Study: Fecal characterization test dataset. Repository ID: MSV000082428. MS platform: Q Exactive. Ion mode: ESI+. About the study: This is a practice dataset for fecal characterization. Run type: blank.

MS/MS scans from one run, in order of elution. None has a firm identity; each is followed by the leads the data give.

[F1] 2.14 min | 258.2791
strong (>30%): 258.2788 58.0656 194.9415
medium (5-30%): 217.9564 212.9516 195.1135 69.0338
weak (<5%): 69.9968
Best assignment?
Ion formula probably C16H36NO+.

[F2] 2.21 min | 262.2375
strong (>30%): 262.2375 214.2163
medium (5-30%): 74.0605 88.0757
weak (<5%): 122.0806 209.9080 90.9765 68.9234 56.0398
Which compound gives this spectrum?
Ion formula probably C14H32NO3+. Estimated probability 0.78.
Candidates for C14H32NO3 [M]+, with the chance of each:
- CCCCCCCCCC[N+](O)(CCO)CCO (in silico): 0.12
- other: 0.88
Peak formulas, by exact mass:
- m/z 74.0605 C3H8NO+
- m/z 88.0757 C4H10NO+
- m/z 122.0806 C4H12NO3+
- m/z 214.2163 C13H28NO+ (CH4O2 lost)
- m/z 262.2375 C14H32NO3+ precursor

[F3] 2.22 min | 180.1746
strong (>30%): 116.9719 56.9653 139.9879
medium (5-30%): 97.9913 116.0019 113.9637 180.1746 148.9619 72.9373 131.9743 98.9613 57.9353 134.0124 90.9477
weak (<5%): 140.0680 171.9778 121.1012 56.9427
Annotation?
Ion formula probably C12H22N+. May be an in-source fragment. Some main peaks are unassigned, so the spectrum may be mixed.

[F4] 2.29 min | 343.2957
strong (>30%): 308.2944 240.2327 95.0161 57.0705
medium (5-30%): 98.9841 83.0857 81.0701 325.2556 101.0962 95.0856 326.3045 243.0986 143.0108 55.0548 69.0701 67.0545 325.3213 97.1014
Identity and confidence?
The ion is C19H39N2O3+. Some main peaks are unassigned, so the spectrum may be mixed.

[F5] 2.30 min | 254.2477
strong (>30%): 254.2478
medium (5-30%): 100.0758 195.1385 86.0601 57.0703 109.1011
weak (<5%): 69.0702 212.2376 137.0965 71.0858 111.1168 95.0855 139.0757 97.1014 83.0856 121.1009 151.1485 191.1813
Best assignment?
C16H32NO+; most likely C16H31NO as [M+H]+. No structure assigned. Estimated probability 0.74.
Peak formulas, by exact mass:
- m/z 57.0703 C4H9+
- m/z 69.0702 C5H9+
- m/z 71.0858 C5H11+
- m/z 83.0856 C6H11+
- m/z 86.0601 C4H8NO+
- m/z 95.0855 C7H11+
- m/z 97.1014 C7H13+
- m/z 100.0758 C5H10NO+
- m/z 109.1011 C8H13+
- m/z 111.1168 C8H15+
- m/z 121.1009 C9H13+
- m/z 137.0965 C9H13O+
- m/z 151.1485 C11H19+
- m/z 212.2376 C14H30N+ (C2H2O lost)
- m/z 254.2478 C16H32NO+ precursor

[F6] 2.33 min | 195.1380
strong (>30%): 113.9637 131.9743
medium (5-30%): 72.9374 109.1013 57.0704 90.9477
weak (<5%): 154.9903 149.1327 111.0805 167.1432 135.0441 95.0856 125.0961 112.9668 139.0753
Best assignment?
Ion formula probably C12H19O2+. Some main peaks are unassigned, so the spectrum may be mixed.

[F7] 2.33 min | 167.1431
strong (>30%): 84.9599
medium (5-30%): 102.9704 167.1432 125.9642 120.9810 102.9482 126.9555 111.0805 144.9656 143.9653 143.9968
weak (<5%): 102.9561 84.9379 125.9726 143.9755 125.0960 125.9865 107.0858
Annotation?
Reads as inorganic or metal-containing ion. Estimated probability 0.80.

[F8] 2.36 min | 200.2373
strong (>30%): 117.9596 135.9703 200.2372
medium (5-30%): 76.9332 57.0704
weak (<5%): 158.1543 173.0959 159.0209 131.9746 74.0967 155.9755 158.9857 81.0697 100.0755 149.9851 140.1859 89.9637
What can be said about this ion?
Ion formula probably C13H30N+. Some main peaks are unassigned, so the spectrum may be mixed.

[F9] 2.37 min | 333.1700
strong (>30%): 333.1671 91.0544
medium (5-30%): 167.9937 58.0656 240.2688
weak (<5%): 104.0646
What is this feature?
No formula scored well. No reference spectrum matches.

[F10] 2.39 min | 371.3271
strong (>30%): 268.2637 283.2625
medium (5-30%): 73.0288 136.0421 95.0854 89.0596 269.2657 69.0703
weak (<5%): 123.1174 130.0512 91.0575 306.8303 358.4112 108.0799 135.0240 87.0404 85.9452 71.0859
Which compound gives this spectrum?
Ion formula probably C21H43N2O3+. Estimated probability 0.81.
Peak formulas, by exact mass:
- m/z 69.0703 C5H9+
- m/z 73.0288 C3H5O2+
- m/z 95.0854 C7H11+
- m/z 123.1174 C9H15+
- m/z 268.2637 C17H34NO+
- m/z 283.2625 C18H35O2+ (C3H8N2O lost)

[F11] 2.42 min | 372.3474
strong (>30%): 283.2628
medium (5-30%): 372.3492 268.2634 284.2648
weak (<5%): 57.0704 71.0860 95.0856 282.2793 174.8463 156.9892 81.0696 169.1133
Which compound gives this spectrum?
[M]+ of C22H46NO3; a weak lead is 2-hexadecanoyloxyethyl-(2-hydroxyethyl)-dimethylazanium, CCCCCCCCCCCCCCCC(=O)OCC[N+](C)(C)CCO or something close to it. Estimated probability 0.52.
Candidates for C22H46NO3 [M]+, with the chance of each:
- 2-hexadecanoyloxyethyl-(2-hydroxyethyl)-dimethylazanium, CCCCCCCCCCCCCCCC(=O)OCC[N+](C)(C)CCO: 0.46
- other: 0.54
Peak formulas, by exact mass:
- m/z 57.0704 C4H9+
- m/z 71.0860 C5H11+
- m/z 95.0856 C7H11+
- m/z 268.2634 C17H34NO+
- m/z 283.2628 C18H35O2+ (C4H11NO lost)
- m/z 372.3492 C22H46NO3+ precursor

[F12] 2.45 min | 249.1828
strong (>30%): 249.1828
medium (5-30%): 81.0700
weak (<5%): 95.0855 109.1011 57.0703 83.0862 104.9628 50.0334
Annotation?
C14H26NaO2+; most likely C14H26O2 as [M+Na]+. No structure assigned. Another ion of the same compound would help confirm this. Estimated probability 0.87.
Peak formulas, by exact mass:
- m/z 57.0703 C4H9+
- m/z 81.0700 C6H9+
- m/z 83.0862 C6H11+
- m/z 95.0855 C7H11+
- m/z 109.1011 C8H13+
- m/z 249.1828 C14H26NaO2+ precursor

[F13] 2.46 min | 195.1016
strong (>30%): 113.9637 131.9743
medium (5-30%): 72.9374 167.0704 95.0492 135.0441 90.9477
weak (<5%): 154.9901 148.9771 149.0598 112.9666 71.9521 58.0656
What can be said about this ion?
C11H15O3+; most likely C11H14O3 as [M+H]+. No structure assigned. Some main peaks are unassigned, so the spectrum may be mixed.

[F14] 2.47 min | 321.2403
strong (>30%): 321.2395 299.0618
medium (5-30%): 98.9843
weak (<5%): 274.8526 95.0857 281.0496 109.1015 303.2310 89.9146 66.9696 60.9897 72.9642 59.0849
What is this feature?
Reads as siloxane background ion. Estimated probability 0.95.

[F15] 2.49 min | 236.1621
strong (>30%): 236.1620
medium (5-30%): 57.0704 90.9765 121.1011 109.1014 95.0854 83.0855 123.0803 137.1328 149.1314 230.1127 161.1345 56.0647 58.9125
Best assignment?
No formula scored well. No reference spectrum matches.

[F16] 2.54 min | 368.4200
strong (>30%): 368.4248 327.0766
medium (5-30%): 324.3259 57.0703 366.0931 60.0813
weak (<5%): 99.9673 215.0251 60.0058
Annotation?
No formula scored well. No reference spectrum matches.

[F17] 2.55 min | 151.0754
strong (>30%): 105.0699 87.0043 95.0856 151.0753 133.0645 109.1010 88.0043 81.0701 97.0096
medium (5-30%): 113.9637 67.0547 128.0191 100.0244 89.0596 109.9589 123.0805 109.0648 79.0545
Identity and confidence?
C9H11O2+; most likely C9H10O2 as [M+H]+. No structure assigned.

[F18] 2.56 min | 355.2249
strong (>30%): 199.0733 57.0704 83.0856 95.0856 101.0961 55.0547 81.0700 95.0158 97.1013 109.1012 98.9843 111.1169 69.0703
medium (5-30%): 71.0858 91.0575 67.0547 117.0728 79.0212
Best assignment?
C16H36O6P+; most likely C16H35O6P as [M+H]+. No structure assigned. Estimated probability 0.85.
Candidates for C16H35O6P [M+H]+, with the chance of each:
- CCCCOCCOP(=O)(OCCCC)OCCOCCCC (in silico): 0.21
- other: 0.79
Peak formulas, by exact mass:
- m/z 55.0547 C4H7+
- m/z 57.0704 C4H9+
- m/z 67.0547 C5H7+
- m/z 69.0703 C5H9+
- m/z 71.0858 C5H11+
- m/z 81.0700 C6H9+
- m/z 83.0856 C6H11+
- m/z 95.0856 C7H11+
- m/z 97.1013 C7H13+
- m/z 98.9843 H4O4P+
- m/z 101.0961 C6H13O+
- m/z 109.1012 C8H13+
- m/z 111.1169 C8H15+
- m/z 199.0733 C6H16O5P+

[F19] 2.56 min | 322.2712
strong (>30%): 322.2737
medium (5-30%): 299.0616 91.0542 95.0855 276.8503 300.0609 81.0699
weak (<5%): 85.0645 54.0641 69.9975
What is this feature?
No formula scored well. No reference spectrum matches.

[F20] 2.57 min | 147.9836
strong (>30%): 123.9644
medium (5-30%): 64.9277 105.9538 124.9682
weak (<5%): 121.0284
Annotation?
Reads as inorganic or metal-containing ion. Estimated probability 0.80.

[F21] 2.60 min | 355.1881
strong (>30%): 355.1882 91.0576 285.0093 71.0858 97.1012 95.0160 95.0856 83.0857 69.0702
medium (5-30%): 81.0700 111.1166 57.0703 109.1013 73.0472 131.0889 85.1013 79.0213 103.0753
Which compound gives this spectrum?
Ion formula probably C20H28NaO4+. Estimated probability 0.55.
Peak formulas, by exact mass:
- m/z 57.0703 C4H9+
- m/z 69.0702 C5H9+
- m/z 71.0858 C5H11+
- m/z 81.0700 C6H9+
- m/z 83.0857 C6H11+
- m/z 85.1013 C6H13+
- m/z 95.0856 C7H11+
- m/z 97.1012 C7H13+
- m/z 103.0753 C5H11O2+
- m/z 109.1013 C8H13+
- m/z 111.1166 C8H15+
- m/z 355.1882 C20H28NaO4+ precursor

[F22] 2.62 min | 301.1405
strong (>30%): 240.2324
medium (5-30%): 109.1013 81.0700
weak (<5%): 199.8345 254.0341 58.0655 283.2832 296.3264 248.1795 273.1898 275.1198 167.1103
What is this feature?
No formula scored well. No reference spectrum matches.

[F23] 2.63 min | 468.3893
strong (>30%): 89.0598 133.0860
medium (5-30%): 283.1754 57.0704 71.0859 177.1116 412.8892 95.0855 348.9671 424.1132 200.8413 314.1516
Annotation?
C24H54NO7+; most likely C24H50O7 as [M+NH4]+. No structure assigned. Class: Organooxygen compounds. Estimated probability 0.87.
Candidates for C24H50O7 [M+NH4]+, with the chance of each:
- Hexaethylene glycol monododecyl ether, CCCCCCCCCCCCOCCOCCOCCOCCOCCOCCO: 0.15
- CCCCCCCCCCC(C)OCCOCCOCCOCCOCCOCCO (in silico): 0.05
- CCCCCCCC(CCCC)OCCOCCOCCOCCOCCOCCO: 0.04
- other: 0.76
Peak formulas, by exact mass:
- m/z 57.0704 C4H9+
- m/z 71.0859 C5H11+
- m/z 95.0855 C7H11+
- m/z 283.1754 C12H27O7+

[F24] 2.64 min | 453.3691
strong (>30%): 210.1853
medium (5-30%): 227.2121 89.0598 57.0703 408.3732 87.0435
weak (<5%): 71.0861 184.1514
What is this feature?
Formula candidates: C26H49N2O4+ 0.63. If right, neutral C26H48N2O4, [M+H]+. Under C26H49N2O4+: assigned ions: 227.2121 C13H27N2O+, 210.1853 C13H24NO+, 87.0435 C4H7O2+, 71.0861 C5H11+, 57.0703 C4H9+. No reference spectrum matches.

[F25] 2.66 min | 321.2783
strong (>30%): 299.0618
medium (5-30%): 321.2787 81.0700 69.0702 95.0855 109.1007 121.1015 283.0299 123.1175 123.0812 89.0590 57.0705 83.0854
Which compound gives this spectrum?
The ion is C21H37O2+.
